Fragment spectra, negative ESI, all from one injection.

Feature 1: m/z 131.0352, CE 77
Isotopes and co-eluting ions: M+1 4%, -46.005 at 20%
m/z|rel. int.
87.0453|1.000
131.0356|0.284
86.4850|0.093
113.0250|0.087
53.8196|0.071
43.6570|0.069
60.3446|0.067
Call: Composition C5H7O4-; not identified further. Retention 675 s.
Peak assignments: 87.0453 C4H7O2- (loss of CO2) | 113.0250 C5H5O3- (loss of H2O) | 131.0356 C5H7O4- precursor

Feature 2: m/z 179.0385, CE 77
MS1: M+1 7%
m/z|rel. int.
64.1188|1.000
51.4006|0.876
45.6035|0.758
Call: Ion formula probably C6H11O4S-. This ion alone may not settle the call. Some main peaks are unassigned, so the spectrum may be mixed. Retention 674 s.

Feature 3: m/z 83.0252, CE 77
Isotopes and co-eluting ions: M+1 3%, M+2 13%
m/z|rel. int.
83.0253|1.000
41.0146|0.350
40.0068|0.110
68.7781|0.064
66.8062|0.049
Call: Ion C3H3N2O-, likely [M-H]- of C3H4N2O; structure open. Retention 673 s.
Candidates for C3H4N2O [M-H]-, with the chance of each: N-cyanoacetamide, CC(=O)NC#N, p=17% | 5-methyl-1,2,4-oxadiazole, Cc1ncno1, p=4% | none of these, p=79%

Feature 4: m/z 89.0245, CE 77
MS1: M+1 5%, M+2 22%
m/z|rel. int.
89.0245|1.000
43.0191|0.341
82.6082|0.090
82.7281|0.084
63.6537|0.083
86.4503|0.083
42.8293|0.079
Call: Composition C3H5O3-; not identified further. A better scan would help confirm this. Retention 673 s.

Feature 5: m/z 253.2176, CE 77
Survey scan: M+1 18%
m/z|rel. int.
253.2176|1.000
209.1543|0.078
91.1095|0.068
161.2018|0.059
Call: Ion C16H29O2-, likely [M-H]- of C16H30O2; structure open. Retention 673 s.

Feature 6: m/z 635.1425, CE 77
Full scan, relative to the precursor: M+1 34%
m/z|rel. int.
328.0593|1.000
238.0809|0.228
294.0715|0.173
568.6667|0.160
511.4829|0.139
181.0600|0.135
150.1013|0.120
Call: Tentative formulas, best first: C33H23N4O10- 0.14. Retention 675 s.

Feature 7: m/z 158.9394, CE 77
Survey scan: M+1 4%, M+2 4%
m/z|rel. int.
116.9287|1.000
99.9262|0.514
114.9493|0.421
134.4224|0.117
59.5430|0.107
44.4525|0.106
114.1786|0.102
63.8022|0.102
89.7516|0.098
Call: Likely metal adduct ion. Retention 673 s.

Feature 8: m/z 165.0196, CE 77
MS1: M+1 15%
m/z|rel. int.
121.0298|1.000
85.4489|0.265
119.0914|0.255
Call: Ion C8H5O4-, likely [M-H]- of C8H6O4; structure open. A better scan would help confirm this. Retention 674 s.
Peak assignments: 121.0298 C7H5O2- (loss of CO2)

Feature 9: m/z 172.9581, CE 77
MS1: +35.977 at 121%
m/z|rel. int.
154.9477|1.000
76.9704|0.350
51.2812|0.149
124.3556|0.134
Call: Ion formula probably C2H5O5S2-. A better scan would help confirm this. Retention 675 s.
Peak assignments: 76.9704 CHO2S- (loss of CH4O3S) | 154.9477 C2H3O4S2- (loss of H2O)

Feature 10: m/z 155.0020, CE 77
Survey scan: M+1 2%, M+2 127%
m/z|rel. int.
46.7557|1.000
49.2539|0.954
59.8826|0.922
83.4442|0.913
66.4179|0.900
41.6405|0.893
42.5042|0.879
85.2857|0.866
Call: Ion formula probably C3H7O5S-. A better scan would help confirm this. Some main peaks are unassigned, so the spectrum may be mixed. Retention 673 s.

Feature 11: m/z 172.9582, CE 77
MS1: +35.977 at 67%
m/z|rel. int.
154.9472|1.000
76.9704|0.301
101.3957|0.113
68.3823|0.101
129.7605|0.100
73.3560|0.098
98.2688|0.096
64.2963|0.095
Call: Ion formula probably C2H5O5S2-. A better scan would help confirm this. Retention 672 s.
Peak assignments: 76.9704 CHO2S- (loss of CH4O3S) | 154.9472 C2H3O4S2- (loss of H2O)

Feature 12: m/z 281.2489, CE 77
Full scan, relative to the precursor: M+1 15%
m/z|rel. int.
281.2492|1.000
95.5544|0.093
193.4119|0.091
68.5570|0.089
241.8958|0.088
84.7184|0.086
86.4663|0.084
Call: Composition C18H33O2-; not identified further. A better scan would help confirm this. Retention 675 s.

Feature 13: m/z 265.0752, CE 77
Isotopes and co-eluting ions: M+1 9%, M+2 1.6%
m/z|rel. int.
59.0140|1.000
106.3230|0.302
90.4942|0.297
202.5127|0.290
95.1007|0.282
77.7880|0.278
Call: Composition C10H17O6S-; not identified further. A better scan would help confirm this. Some main peaks are unassigned, so the spectrum may be mixed. Retention 673 s.

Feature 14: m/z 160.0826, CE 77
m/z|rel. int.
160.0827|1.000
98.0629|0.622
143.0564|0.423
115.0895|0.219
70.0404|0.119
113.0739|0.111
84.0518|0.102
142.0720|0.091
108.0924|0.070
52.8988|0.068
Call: Neutral losses: NH3 to 143.0564, H2O to 142.0720. Retention 675 s.

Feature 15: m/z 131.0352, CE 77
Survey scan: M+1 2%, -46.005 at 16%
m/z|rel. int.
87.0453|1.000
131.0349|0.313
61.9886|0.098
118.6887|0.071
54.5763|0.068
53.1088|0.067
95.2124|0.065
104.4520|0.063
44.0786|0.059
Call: Composition C5H7O4-; not identified further. Retention 671 s.
Peak assignments: 87.0453 C4H7O2- (loss of CO2) | 131.0349 C5H7O4- precursor

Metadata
Organism or sample type: Escherichia coli
Mass spectrometer: Thermo Orbitrap Exploris 240
Material: bacterial cell pellet
Time: 4 h
Strain: clinical isolate
Dose: 4x MIC
Dataset: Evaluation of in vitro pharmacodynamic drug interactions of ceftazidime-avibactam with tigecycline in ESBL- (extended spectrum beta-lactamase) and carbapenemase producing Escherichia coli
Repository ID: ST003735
